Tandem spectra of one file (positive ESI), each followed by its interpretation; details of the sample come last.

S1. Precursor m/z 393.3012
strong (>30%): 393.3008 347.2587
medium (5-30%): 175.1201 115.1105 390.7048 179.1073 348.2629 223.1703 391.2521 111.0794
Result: Ion formula probably C24H41O4+. A better scan would help confirm this. It comes off at 470 s.
Peaks:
393.3008 C24H41O4+ (precursor)
347.2587 C22H35O3+
179.1073 C11H15O2+
111.0794 C7H11O+

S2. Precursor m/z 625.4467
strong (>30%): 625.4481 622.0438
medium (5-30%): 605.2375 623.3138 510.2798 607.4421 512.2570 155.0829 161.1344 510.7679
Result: Unassigned. It comes off at 467 s.

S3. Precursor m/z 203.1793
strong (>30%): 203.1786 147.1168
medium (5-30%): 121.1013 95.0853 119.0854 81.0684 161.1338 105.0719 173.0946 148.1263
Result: Ion formula C15H23+; adduct and structure open. It comes off at 470 s.

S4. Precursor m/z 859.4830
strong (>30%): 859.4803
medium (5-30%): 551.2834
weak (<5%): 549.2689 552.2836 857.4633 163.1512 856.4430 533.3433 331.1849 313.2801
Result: Ion formula probably C45H72NaO14+. A better scan would help confirm this. It comes off at 470 s.

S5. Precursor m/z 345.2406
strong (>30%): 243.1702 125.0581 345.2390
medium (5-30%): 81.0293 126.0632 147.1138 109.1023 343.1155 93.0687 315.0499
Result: Ion formula C20H34NaO3+; adduct and structure open. A better scan would help confirm this. It comes off at 470 s.

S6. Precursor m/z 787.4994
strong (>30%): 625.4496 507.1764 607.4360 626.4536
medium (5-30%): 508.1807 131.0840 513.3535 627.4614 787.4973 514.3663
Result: Neutral losses: C6H12O6 to 607.4360. It comes off at 466 s.

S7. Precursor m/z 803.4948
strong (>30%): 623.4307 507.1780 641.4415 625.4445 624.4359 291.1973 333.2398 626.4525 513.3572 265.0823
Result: Neutral losses: C6H10O5 to 641.4415, C6H12O6 to 623.4307. It comes off at 464 s.

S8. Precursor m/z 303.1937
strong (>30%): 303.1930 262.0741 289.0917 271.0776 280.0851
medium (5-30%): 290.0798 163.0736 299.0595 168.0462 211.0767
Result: Ion formula probably C17H28NaO3+. A better scan would help confirm this. Some main peaks are unassigned, so the spectrum may be mixed. It comes off at 465 s.

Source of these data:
Species: Citrus sinensis
MS platform: maXis 4G
Preparation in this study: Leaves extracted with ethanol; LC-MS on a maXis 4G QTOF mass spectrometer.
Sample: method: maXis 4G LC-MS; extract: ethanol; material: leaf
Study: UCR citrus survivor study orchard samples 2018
